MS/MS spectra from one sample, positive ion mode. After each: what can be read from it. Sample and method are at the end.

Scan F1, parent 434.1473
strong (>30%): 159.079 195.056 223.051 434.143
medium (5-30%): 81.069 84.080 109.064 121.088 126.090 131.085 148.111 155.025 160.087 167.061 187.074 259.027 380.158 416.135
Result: Fragments with one fitting formula: 148.111 C10H14N+, 131.085 C10H11+, 126.090 C7H12NO+, 109.064 C7H9O+, 84.080 C5H10N+, 81.069 C6H9+. Formula candidates: C18H30NO7P2+ (score 0.49, explains 94%). Retention time: 443 s.

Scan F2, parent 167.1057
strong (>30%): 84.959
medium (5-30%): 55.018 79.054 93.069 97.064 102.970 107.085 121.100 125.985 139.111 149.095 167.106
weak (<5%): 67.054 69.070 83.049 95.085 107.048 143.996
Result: Ion formula C10H15O2+; adduct and structure open. Some main peaks are unassigned, so the spectrum may be mixed. Retention time: 447 s.

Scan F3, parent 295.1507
strong (>30%): 295.151 [C14H24NaO5+ (precursor)]
medium (5-30%): 119.085 [C9H11+] 123.080 [C8H11O+] 133.100 [C10H13+] 145.100 [C11H13+] 147.116 [C11H15+] 157.101 [C12H13+] 161.095 [C11H13O+] 175.111 [C12H15O+] 189.090 [C12H13O2+] 189.126 [C13H17O+] 203.105 [C13H15O2+ (loss of CH9NaO3)] 217.121 [C14H17O2+ (loss of H7NaO3)] 221.115 231.099 235.131 [C14H19O3+ (loss of H5NaO2)] 245.116 263.127
Result: Ion C14H24NaO5+, likely [M+Na]+ of C14H24O5; structure open. Another ion of the same compound would help confirm this. Retention time: 441 s.

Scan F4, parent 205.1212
strong (>30%): 149.022 205.121 [C13H17O2+ (precursor)]
medium (5-30%): 85.028 [C4H5O2+] 119.085 [C9H11+ (loss of C4H6O2)] 121.100 [C9H13+ (loss of C4H4O2)] 145.100 [C11H13+ (loss of C2H4O2)] 159.116 [C12H15+ (loss of CH2O2)] 163.111 [C11H15O+ (loss of C2H2O)]
weak (<5%): 57.070 [C4H9+] 81.069 [C6H9+] 93.069 [C7H9+] 105.069 [C8H9+] 107.085 [C8H11+ (loss of C5H6O2)] 131.085 [C10H11+ (loss of C3H6O2)] 145.064 [C10H9O+ (loss of C3H8O)] 177.090 [C11H13O2+ (loss of C2H4)] 177.126 [C12H17O+ (loss of CO)] 187.111 [C13H15O+ (loss of H2O)]
Result: Ion formula C13H17O2+; adduct and structure open. Retention time: 439 s.

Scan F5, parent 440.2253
strong (>30%): 229.140 285.147 299.162 [C19H23O3+] 313.141 [C19H21O4+] 327.158 [C20H23O4+] 331.152 [C19H23O5+] 345.130 [C19H21O6+ (loss of C3H13NO2)] 345.168 [C20H25O5+ (loss of C2H9NO3)] 359.183 [C21H27O5+ (loss of CH7NO3)] 363.138 363.180 373.163 [C21H25O6+ (loss of CH9NO2)] 377.195 [C21H29O6+ (loss of CH5NO2)] 387.174 391.126 391.177 405.191 423.203
Result: Ion C22H34NO8+, likely [M+NH4]+ of C22H30O8; structure open. Retention time: 439 s.

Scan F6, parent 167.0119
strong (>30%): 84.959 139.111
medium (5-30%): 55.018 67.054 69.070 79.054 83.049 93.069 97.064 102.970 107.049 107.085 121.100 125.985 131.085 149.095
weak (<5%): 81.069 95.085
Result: Likely calcium adduct ion: CaC5H7N2O2+. A better scan would help confirm this. Retention time: 448 s.

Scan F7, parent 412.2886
strong (>30%): 73.064 [C4H9O+] 145.085 [C7H13O3+]
medium (5-30%): 59.049 [C3H7O+] 87.044 [C4H7O2+] 104.106 [C5H14NO+] 184.072 345.168 363.141
weak (<5%): 117.090 131.070 203.126 [C10H19O4+] 303.121 317.136 335.146 345.130 377.155 377.195 395.161
Result: Ion formula probably C19H42NO8+. Retention time: 443 s.

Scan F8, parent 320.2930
strong (>30%): 91.054 [C7H7+] 320.293 [C21H38NO+ (precursor)]
medium (5-30%): 58.065 [C3H8N+] 228.231 [C14H30NO+ (loss of C7H8)]
weak (<5%): 81.069 111.043 212.236 [C14H30N+] 229.084 243.098 243.138 257.152 260.129 261.110 261.148 285.147 288.123 289.142 303.157
Result: Ion C21H38NO+, likely [M]+ of C21H38NO; structure open. Likely class: Benzene and substituted derivatives. Retention time: 443 s.
Chance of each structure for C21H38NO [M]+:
- benzyl-(12-hydroxydodecyl)-dimethylazanium, C[N+](C)(CCCCCCCCCCCCO)Cc1ccccc1 (0.27)
- benzyl-(2-hydroxydodecyl)-dimethylazanium, CCCCCCCCCCC(O)C[N+](C)(C)Cc1ccccc1 (0.04)
- not listed (0.69)

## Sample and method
Listed for the study as a whole: environmental samples, Synechococcus
Acquired on: Q Exactive Plus
Preparation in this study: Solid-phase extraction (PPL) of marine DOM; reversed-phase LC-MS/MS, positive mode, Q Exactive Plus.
Material: marine dissolved organic matter
Method: positive mode MS2, Q Exactive Plus
Study: DOM Inter-Laboratory-LCMS-2021-Lab030
